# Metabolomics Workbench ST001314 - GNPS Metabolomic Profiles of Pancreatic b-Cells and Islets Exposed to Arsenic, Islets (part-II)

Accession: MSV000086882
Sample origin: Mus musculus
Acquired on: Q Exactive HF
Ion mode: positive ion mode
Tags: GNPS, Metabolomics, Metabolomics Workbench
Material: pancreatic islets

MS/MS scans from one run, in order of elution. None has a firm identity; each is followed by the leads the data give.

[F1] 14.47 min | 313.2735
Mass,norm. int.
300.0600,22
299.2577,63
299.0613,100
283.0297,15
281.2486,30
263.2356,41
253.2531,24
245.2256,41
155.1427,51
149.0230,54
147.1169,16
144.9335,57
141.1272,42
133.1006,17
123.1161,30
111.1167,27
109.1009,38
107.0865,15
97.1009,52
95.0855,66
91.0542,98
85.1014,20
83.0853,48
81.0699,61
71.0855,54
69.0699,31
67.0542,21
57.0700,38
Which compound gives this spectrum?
Mass differences fit C2H4O2 to 253.2531.

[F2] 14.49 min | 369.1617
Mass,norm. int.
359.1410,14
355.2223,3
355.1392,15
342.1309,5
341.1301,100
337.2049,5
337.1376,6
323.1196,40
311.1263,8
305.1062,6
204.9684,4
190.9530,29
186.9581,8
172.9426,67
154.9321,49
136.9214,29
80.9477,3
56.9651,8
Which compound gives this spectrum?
Mass differences fit C2H4 to 341.1301, C2H6O to 323.1196.

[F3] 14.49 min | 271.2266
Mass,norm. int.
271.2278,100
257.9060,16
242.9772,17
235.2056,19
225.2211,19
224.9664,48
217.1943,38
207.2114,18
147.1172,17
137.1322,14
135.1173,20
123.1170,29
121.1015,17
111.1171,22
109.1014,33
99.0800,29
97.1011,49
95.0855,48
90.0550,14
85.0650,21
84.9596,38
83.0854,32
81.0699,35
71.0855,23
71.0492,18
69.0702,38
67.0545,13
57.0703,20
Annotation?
Ion C16H31O3+, likely [M+H]+ of C16H30O3; structure open. Estimated probability 0.72.
Assigned peaks: 271.2278: C16H31O3+ precursor; 235.2056: C16H27O+ (2 H2O lost); 225.2211: C15H29O+ (CH2O2 lost); 217.1943: C16H25+ (3 H2O lost); 207.2114: C15H27+ (CH2O2 + H2O lost); 147.1172: C11H15+; 137.1322: C10H17+; 135.1173: C10H15+; 123.1170: C9H15+; 121.1015: C9H13+; 111.1171: C8H15+; 109.1014: C8H13+; 99.0800: C6H11O+; 97.1011: C7H13+; 95.0855: C7H11+; 85.0650: C5H9O+; 83.0854: C6H11+; 81.0699: C6H9+; 71.0855: C5H11+; 71.0492: C4H7O+; 69.0702: C5H9+; 67.0545: C5H7+; 57.0703: C4H9+

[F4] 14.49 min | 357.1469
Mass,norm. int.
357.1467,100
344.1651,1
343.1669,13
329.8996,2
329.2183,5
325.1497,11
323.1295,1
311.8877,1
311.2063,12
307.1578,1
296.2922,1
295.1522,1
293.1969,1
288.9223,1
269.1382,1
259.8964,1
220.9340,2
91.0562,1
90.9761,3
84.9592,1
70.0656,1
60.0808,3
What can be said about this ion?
Unknown.

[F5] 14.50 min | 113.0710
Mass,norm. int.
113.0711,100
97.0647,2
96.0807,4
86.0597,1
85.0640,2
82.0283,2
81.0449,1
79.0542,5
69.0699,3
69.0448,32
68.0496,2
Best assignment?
[M+H]+ of C5H8N2O; best candidate, uncertain: OCCn1ccnc1. Estimated probability 0.59.
Assigned peaks: 113.0711: C5H9N2O+ precursor; 86.0597: C4H8NO+ (HCN lost); 82.0283: C4H4NO+ (CH5N lost); 69.0448: C3H5N2+ (C2H4O lost); 68.0496: C4H6N+ (CH3NO lost)
Structure candidates for C5H8N2O [M+H]+, most likely first: OCCn1ccnc1, p=59%; none of these, p=41%

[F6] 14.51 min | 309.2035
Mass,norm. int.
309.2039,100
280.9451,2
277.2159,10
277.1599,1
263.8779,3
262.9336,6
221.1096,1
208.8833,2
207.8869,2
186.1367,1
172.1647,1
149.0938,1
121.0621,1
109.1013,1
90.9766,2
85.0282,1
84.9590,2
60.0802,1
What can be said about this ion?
Unassigned.

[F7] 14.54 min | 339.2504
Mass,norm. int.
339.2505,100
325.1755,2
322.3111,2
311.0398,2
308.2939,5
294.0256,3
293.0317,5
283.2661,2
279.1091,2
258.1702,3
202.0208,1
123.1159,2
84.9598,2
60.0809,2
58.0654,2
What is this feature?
Ion formula probably C18H36NaO4+. Another ion of the same compound would help confirm this.

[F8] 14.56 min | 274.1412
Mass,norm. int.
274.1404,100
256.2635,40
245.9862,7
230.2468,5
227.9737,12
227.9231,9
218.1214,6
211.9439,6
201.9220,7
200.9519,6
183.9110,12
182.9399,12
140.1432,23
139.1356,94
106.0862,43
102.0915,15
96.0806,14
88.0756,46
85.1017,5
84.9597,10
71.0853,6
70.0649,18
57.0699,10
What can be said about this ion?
Not annotated.

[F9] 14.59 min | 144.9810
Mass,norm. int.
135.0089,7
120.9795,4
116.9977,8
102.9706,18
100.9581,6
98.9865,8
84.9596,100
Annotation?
Likely inorganic or metal-containing ion. Estimated probability 0.80.

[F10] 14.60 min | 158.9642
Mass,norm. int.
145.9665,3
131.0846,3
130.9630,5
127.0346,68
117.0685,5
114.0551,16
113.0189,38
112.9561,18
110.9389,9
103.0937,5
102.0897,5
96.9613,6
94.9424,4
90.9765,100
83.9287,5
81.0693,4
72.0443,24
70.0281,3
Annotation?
Unassigned.

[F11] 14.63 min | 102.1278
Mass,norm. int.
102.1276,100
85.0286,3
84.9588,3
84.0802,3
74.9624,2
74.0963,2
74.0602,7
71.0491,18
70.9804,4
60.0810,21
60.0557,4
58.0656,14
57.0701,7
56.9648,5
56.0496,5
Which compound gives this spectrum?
Ion formula C6H16N+; adduct and structure open.

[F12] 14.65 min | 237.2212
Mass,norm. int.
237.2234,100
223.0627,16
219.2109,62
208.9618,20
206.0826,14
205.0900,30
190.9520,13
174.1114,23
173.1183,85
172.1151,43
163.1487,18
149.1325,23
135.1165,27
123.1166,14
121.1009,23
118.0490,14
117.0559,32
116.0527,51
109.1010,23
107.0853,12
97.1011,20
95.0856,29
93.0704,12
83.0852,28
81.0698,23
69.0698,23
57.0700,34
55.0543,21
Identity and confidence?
Mass differences fit H2O to 219.2109.

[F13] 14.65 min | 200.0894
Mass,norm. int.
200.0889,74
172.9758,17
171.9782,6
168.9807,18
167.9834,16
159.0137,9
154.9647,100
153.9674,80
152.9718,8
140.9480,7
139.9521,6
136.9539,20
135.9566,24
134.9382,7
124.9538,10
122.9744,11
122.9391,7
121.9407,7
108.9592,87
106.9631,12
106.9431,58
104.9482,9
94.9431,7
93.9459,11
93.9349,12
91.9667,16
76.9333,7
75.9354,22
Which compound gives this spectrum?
Likely inorganic or metal-containing ion. Estimated probability 0.80.

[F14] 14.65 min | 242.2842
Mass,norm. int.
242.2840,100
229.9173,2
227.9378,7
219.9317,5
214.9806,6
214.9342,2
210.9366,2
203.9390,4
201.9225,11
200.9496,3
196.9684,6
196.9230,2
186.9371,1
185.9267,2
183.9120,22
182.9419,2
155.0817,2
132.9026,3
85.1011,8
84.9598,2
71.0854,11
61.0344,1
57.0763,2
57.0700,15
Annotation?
Ion formula probably C16H36N+.

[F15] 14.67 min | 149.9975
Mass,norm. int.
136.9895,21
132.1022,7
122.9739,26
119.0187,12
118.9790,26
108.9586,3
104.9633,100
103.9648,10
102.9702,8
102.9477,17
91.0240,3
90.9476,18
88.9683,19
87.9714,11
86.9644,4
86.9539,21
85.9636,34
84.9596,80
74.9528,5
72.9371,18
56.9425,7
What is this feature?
Likely inorganic or metal-containing ion. Estimated probability 0.80.
